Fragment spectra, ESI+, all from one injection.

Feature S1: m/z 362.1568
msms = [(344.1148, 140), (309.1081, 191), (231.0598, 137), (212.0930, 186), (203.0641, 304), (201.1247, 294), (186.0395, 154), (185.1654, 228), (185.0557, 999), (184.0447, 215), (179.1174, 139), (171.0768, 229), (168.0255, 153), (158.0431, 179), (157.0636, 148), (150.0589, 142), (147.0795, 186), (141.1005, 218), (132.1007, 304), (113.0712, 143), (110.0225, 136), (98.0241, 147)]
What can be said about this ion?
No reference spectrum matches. No formula scored well. Small ions: 113.0712 C5H9N2O+, 98.0241 C4H4NO2+. Retention 0.8 min.

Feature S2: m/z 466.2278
msms = [(378.1818, 180), (255.1475, 183, "C16H19N2O+"), (249.1251, 277), (248.1254, 797), (232.1077, 245, "C12H14N3O2+"), (231.1756, 210), (231.1020, 342, "C14H15O3+"), (230.1137, 647, "C9H16N3O4+"), (219.1090, 220, "C7H15N4O4+"), (213.0853, 331), (203.1093, 187), (191.1180, 840, "C11H15N2O+"), (187.0733, 233, "C10H9N3O+•"), (170.0435, 433, "C7H8NO4+"), (156.0775, 312), (156.0606, 185), (147.0749, 733), (136.0754, 222, "C8H10NO+"), (130.0509, 552), (121.0832, 192), (120.0809, 999, "C8H10N+"), (110.0694, 199)]
Best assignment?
Ion formula probably C21H32N5O7+. This scan alone may not settle the call. Retention 0.8 min.

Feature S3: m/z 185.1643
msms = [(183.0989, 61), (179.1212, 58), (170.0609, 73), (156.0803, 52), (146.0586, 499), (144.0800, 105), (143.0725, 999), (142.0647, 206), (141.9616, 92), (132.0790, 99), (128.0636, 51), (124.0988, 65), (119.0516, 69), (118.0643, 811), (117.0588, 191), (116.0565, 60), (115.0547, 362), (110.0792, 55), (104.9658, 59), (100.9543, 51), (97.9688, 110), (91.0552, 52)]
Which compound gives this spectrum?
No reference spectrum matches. No formula scored well. Retention 0.9 min.

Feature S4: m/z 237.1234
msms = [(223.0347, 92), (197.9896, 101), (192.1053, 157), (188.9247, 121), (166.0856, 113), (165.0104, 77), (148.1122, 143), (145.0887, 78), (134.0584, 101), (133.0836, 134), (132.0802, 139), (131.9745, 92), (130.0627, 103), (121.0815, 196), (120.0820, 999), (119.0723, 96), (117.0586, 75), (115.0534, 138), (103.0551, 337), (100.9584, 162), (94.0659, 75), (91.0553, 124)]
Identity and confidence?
Likely formula C12H16N2O3 ([M+H]+, ion C12H17N2O3+). Retention 0.9 min.

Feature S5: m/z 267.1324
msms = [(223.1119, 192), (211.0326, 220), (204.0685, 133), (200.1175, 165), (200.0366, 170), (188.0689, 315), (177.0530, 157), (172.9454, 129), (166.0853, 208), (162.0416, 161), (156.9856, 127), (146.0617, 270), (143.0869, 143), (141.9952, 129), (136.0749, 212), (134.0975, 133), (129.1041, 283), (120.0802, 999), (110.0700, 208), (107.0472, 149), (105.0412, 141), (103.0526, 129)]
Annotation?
Ion formula probably C13H19N2O4+. This scan alone may not settle the call. Retention 0.9 min.

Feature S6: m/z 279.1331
msms = [(279.1313, 106, "C14H19N2O4+ precursor"), (234.1254, 146), (233.1343, 108), (218.1098, 95), (200.0698, 328, "C12H10NO2+ (C2H9NO2 lost)"), (192.9955, 89), (182.0622, 174), (179.0905, 100), (175.0871, 277, "C10H11N2O+"), (172.0771, 109), (166.0860, 133, "C9H12NO2+"), (157.0654, 167, "C11H9O+"), (150.9749, 85), (149.0222, 260, "C8H5O3+"), (136.0645, 139), (132.0648, 234, "C5H10NO3+"), (120.0807, 999, "C8H10N+"), (119.0346, 89, "C4H7O4+"), (110.0705, 133), (107.0500, 89, "C7H7O+"), (103.0536, 100, "C8H7+"), (102.0567, 113)]
Best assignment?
Ion formula probably C14H19N2O4+. This scan alone may not settle the call. Retention 0.9 min.

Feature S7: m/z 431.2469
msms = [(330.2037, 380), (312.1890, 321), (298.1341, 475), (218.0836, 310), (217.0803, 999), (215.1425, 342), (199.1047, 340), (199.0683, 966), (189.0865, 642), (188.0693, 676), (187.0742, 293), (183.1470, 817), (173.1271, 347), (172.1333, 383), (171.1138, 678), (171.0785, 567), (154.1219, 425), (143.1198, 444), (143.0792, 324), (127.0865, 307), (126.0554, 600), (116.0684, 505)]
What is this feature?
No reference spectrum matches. No formula scored well. Small ions: 126.0554 C6H8NO2+. Retention 1.0 min.

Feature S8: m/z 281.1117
msms = [(220.0583, 108, "C11H10NO4+ (C2H7NO lost)"), (208.9859, 119), (200.0685, 301, "C9H12O5+•"), (196.9783, 105), (190.0926, 128), (182.9053, 107), (182.0566, 243, "C9H10O4+•"), (175.0847, 154), (172.0734, 128), (166.0849, 396, "C9H12NO2+"), (162.0382, 257, "C5H8NO5+"), (157.0658, 134), (149.0231, 127, "C8H5O3+"), (144.9810, 108), (144.0798, 108, "C10H10N+"), (142.0591, 110), (138.9819, 116), (136.0628, 234, "C7H8N2O+•"), (121.0821, 406), (120.0801, 999, "C8H10N+"), (119.0743, 104), (103.0546, 281, "C8H7+")]
What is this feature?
Tentatively Asp-Phe, NC(CC(=O)O)C(=O)NC(Cc1ccccc1)C(=O)O or a related isomer (C13H16N2O5, [M+H]+). Class: Carboxylic acids and derivatives. Retention 1.1 min.
Candidates for C13H16N2O5 [M+H]+, with the chance of each: Asp-Phe, NC(CC(=O)O)C(=O)NC(Cc1ccccc1)C(=O)O: 0.58 | H-phe-asp-oh, NC(Cc1ccccc1)C(=O)NC(CC(=O)O)C(=O)O: 0.04 | not listed: 0.38

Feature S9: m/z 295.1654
msms = [(272.9158, 112), (267.0887, 111), (226.1176, 123), (207.0162, 119), (186.0913, 169, "C12H12NO+"), (182.0818, 126, "C9H12NO3+"), (172.1382, 112), (172.0312, 138), (171.0809, 119, "C12H11O+"), (167.0858, 186, "C13H11+"), (166.0836, 291), (149.1074, 206, "C9H13N2+"), (143.0440, 118, "C5H7N2O3+"), (137.0065, 111), (136.0635, 256, "C7H8N2O+•"), (125.0728, 124), (120.0815, 999, "C8H10N+"), (116.0795, 114), (110.0041, 136), (107.0460, 123, "C2H7N2O3+"), (103.0538, 205, "C8H7+"), (91.0597, 112)]
Identity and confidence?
Likely formula C15H22N2O4 ([M+H]+, ion C15H23N2O4+). This scan alone may not settle the call. Retention 1.2 min.

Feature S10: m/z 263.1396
msms = [(232.8991, 40), (219.1274, 40), (202.9881, 39), (201.1402, 44), (190.8201, 42), (172.0209, 46), (170.9848, 42), (170.0608, 58, "C11H8NO+ (C3H11NO2 lost)"), (169.1330, 41), (160.1142, 40), (156.0978, 55), (150.9796, 38), (133.0569, 39), (132.0545, 46), (130.0665, 38), (121.0827, 126), (121.0356, 45), (120.0806, 999, "C8H10N+"), (120.0078, 43), (104.0581, 42), (103.0546, 174, "C8H7+"), (93.0680, 43)]
Annotation?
Likely formula C14H18N2O3 ([M+H]+, ion C14H19N2O3+). Class: Carboxylic acids and derivatives. Retention 1.5 min.

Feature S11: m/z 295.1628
msms = [(293.1397, 92), (246.1276, 89), (232.0897, 140), (230.1090, 153), (226.8924, 89), (217.1428, 115, "C11H21O4+ (C4H2N2 lost)"), (214.9553, 93), (186.0893, 200), (170.0503, 111), (166.0871, 154), (162.9866, 89), (155.0984, 90), (149.0582, 107, "C9H9O2+"), (146.0576, 210), (137.0811, 135, "C5H13O4+"), (137.0157, 90), (136.0742, 999, "C8H10NO+"), (120.0799, 416, "C8H10N+"), (117.0624, 94), (115.9660, 94), (103.0533, 111, "C8H7+"), (52.9098, 119)]
Identity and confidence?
Likely formula C15H22N2O4 ([M+H]+, ion C15H23N2O4+). This scan alone may not settle the call. Retention 1.7 min.

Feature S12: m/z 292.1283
msms = [(248.1224, 87), (246.1248, 90, "C13H16N3O2+ (CH2O2 lost)"), (232.1019, 104), (219.0481, 86), (205.0980, 170, "C11H13N2O2+ (C3H5NO2 lost)"), (200.1012, 91, "C8H14N3O3+ (C6H4O lost)"), (189.0707, 256), (188.0684, 999), (184.1171, 96), (166.0809, 129, "C4H12N3O4+"), (161.0966, 88), (160.0975, 92), (159.0912, 298, "C10H11N2+"), (147.0639, 111), (146.0600, 697, "C9H8NO+"), (144.0813, 256, "C10H10N+"), (133.9802, 94), (132.0795, 177, "C9H10N+"), (130.0668, 108), (120.0803, 387, "C8H10N+"), (119.0476, 123, "C6H5N3+•"), (61.9422, 86)]
Best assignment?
Likely formula C14H17N3O4 ([M+H]+, ion C14H18N3O4+). Class: Carboxylic acids and derivatives. Retention 1.8 min.
Candidates for C14H17N3O4 [M+H]+, with the chance of each: NC(CO)C(=O)NC(Cc1c[nH]c2ccccc12)C(=O)O: 0.15 | CC(NNC(Cc1c[nH]c2ccccc12)C(=O)O)C(=O)O: 0.07 | not listed: 0.78

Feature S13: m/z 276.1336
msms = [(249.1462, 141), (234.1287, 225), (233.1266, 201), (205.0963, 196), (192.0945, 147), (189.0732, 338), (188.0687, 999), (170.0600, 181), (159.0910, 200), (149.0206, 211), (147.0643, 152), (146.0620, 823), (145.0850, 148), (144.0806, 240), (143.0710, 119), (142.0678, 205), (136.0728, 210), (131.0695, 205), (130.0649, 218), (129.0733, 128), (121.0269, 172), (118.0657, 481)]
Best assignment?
Ion formula probably C14H18N3O3+. Some main peaks are unassigned, so the spectrum may be mixed. Retention 1.8 min.

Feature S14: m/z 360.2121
msms = [(259.1476, 127), (239.1130, 129, "C12H17NO4+•"), (238.8273, 133), (234.0988, 135), (231.1669, 179), (216.1395, 175), (215.1382, 999, "C10H19N2O3+"), (208.0860, 129), (200.1377, 202, "C9H18N3O2+"), (197.1270, 459, "C10H17N2O2+"), (180.9615, 137), (170.1164, 249, "C9H16NO2+"), (156.0381, 143), (155.1209, 145), (153.0457, 127), (138.0858, 137, "C3H12N3O3+"), (136.0720, 127, "C3H10N3O3+"), (129.0651, 291, "C5H9N2O2+"), (120.0796, 207, "C8H10N+"), (116.0713, 204, "C5H10NO2+"), (102.0542, 301, "C4H8NO2+"), (76.0608, 139)]
Best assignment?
Ion formula probably C16H30N3O6+. Retention 2.1 min.
Candidates for C16H29N3O6 [M+H]+, with the chance of each: Glu-Ile-Val, CCC(C)C(NC(=O)C(N)CCC(=O)O)C(=O)NC(C(=O)O)C(C)C: 0.07 | Leu-Glu-Val, CC(C)CC(N)C(=O)NC(CCC(=O)O)C(=O)NC(C(=O)O)C(C)C: 0.04 | not listed: 0.89

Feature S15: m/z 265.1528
msms = [(220.1586, 98), (207.0723, 107), (204.9895, 95), (191.9420, 113), (189.0697, 97), (176.9279, 95), (167.0440, 100, "C7H7N2O3+ (C7H14 lost)"), (166.0852, 200, "C9H12NO2+ (C5H9NO lost)"), (161.9758, 104), (145.0253, 144), (139.1014, 125), (137.0600, 103, "C8H9O2+"), (132.0270, 131), (131.0468, 138), (130.0724, 100), (123.0456, 104), (120.0802, 999, "C8H10N+"), (116.0681, 153), (108.0780, 97), (107.0472, 100), (103.0556, 95), (93.0699, 161, "C7H9+")]
Best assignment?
Likely formula C14H20N2O3 ([M+H]+, ion C14H21N2O3+). This scan alone may not settle the call. Retention 2.2 min.
Candidates for C14H20N2O3 [M+H]+, with the chance of each: Feruloylputrescine, COc1cc(C=CC(=O)NCCCCN)ccc1O: 0.38 | COc1ccc(C=CC(=O)NCCCCN)cc1O: 0.13 | not listed: 0.49

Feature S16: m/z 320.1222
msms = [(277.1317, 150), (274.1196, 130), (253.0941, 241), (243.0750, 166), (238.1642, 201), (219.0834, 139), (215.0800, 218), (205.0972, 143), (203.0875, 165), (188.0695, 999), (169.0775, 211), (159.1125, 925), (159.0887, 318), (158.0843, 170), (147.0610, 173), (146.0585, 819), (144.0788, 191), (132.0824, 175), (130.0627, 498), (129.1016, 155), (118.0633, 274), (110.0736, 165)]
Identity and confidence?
Likely formula C15H17N3O5 ([M+H]+, ion C15H18N3O5+). Retention 2.2 min.

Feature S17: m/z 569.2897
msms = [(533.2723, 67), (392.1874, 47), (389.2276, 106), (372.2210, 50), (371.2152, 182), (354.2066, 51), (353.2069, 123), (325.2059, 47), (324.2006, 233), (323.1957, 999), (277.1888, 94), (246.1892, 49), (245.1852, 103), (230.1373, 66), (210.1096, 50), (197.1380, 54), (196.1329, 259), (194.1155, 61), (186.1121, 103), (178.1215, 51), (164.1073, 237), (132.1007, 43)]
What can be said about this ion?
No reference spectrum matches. No formula scored well. Mass differences fit C6H12O6 to 389.2276, C12H20O10 to 245.1852. Small ions: 164.1073 C10H14NO+. Retention 2.3 min.

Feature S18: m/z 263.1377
msms = [(261.1276, 118), (193.0121, 80), (185.0299, 72), (183.0964, 71), (182.0516, 72), (177.0552, 101, "C10H9O3+ (C4H10N2 lost)"), (176.9862, 79), (175.1031, 76), (173.0314, 76), (163.0314, 73), (153.0803, 73), (149.0200, 104), (148.9765, 71), (145.0235, 112), (135.0938, 72), (134.0608, 72, "C8H8NO+"), (121.0842, 190), (120.0801, 999, "C8H10N+"), (118.0647, 81, "C8H8N+"), (116.0703, 312, "C5H10NO2+"), (103.0535, 241, "C8H7+"), (76.8777, 79)]
Which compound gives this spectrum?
Ion formula probably C14H19N2O3+. Class: Carboxylic acids and derivatives. Retention 2.5 min.

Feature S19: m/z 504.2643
msms = [(329.1120, 158, "C14H19NO8+•"), (316.1493, 175, "C13H22N3O6+"), (283.0997, 110), (274.1012, 155, "C10H16N3O6+"), (272.1461, 142, "C8H22N3O7+"), (258.1377, 130), (246.1118, 113, "C14H16NO3+"), (229.1187, 120, "C10H17N2O4+"), (215.1358, 111), (203.1080, 172), (202.1218, 115, "C13H16NO+"), (201.1232, 490, "C9H17N2O3+"), (185.0891, 146, "C6H11N5O2+•"), (183.1125, 157, "C9H15N2O2+"), (173.1265, 999), (173.0886, 126), (159.1109, 131), (157.0913, 128), (147.0794, 149, "C10H11O+"), (130.0482, 131), (129.1029, 187, "C6H13N2O+"), (102.0569, 131)]
Which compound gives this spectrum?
Ion formula probably C21H38N5O9+. This scan alone may not settle the call. Retention 2.6 min.

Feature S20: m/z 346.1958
msms = [(231.1708, 48, "C11H23N2O3+"), (201.1192, 38), (188.1101, 77), (187.1071, 999, "C8H15N2O3+"), (170.0818, 65, "C8H12NO3+"), (169.0966, 87, "C8H13N2O2+"), (143.0880, 38), (142.0858, 300, "C7H12NO2+"), (128.0728, 61), (127.0867, 143, "C6H11N2O+"), (124.0767, 30), (99.0932, 38)]
What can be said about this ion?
Tentatively Asp-Val-Leu, CC(C)CC(NC(=O)C(NC(=O)C(N)CC(=O)O)C(C)C)C(=O)O or a related isomer (C15H27N3O6, [M+H]+). Class: Polypeptides. Retention 2.7 min.
Candidates for C15H27N3O6 [M+H]+, with the chance of each: Asp-Val-Leu, CC(C)CC(NC(=O)C(NC(=O)C(N)CC(=O)O)C(C)C)C(=O)O: 0.17 | Asp-Val-Ile, CCC(C)C(NC(=O)C(NC(=O)C(N)CC(=O)O)C(C)C)C(=O)O: 0.08 | not listed: 0.75

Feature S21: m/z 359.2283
msms = [(341.1729, 131), (264.1248, 149), (230.1189, 144), (229.1179, 999, "C10H17N2O4+"), (228.1342, 875, "C10H18N3O3+"), (225.1238, 268, "C11H17N2O3+"), (223.1060, 143), (217.1338, 165, "C13H17N2O+"), (217.0669, 149), (215.1370, 165, "C10H19N2O3+"), (211.1062, 141, "C10H15N2O3+"), (209.0543, 143), (208.0951, 411), (197.1270, 180, "C10H17N2O2+"), (184.1039, 134), (183.1131, 485, "C9H15N2O2+"), (182.1284, 141, "C9H16N3O+"), (166.0850, 411, "C9H12NO2+"), (156.0770, 184, "C6H10N3O2+"), (152.1040, 169), (131.1183, 511, "C6H15N2O+"), (118.0874, 245)]
Identity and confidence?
Ion formula probably C16H31N4O5+. Retention 2.7 min.
Candidates for C16H30N4O5 [M+H]+, with the chance of each: CCCC(=O)NC(CCCNC(=O)O)C(=O)NC(CC(C)C)C(N)=O: 0.05 | CC(C)CC(N)C(=O)NC(=O)CCC(N)C(=O)NC(C(=O)O)C(C)C (in silico): 0.04 | Val-Gln-Leu, CC(C)CC(NC(=O)C(CCC(N)=O)NC(=O)C(N)C(C)C)C(=O)O: 0.04 | Val-Gln-Ile, CCC(C)C(NC(=O)C(CCC(N)=O)NC(=O)C(N)C(C)C)C(=O)O: 0.03 | not listed: 0.84

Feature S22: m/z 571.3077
msms = [(414.1518, 52, "C17H24N3O9+"), (330.1926, 41), (329.1797, 54), (323.1942, 130), (280.1413, 38), (243.1335, 293), (232.1063, 42), (231.0982, 160), (230.1129, 999, "C9H16N3O4+"), (227.1037, 38), (225.1334, 61), (216.1417, 46), (215.1381, 344, "C10H19N2O3+"), (213.0899, 132, "C14H13O2+"), (212.1027, 90, "C9H14N3O3+"), (204.0954, 43), (203.1031, 43), (201.1241, 44, "C9H17N2O3+"), (200.1379, 44, "C9H18N3O2+"), (197.1261, 61), (143.1186, 97, "C7H15N2O+"), (133.0587, 66)]
Annotation?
Likely formula C25H42N6O9 ([M+H]+, ion C25H43N6O9+). Class: Polypeptides. This scan alone may not settle the call. Retention 2.7 min.
Candidates for C25H42N6O9 [M+H]+, with the chance of each: CCC(C)C(NC(=O)C(N)CCC(=O)O)C(=O)NC(C(=O)N1CCCC1C(=O)NC(CC(N)=O)C(=O)O)C(C)C: 0.44 | not listed: 0.56

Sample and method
Listed for the study as a whole: Homo sapiens, Rattus norvegicus
MS platform: maXis
Preparation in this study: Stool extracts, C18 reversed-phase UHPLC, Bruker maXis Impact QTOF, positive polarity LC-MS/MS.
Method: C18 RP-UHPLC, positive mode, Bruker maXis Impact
Material: stool
Data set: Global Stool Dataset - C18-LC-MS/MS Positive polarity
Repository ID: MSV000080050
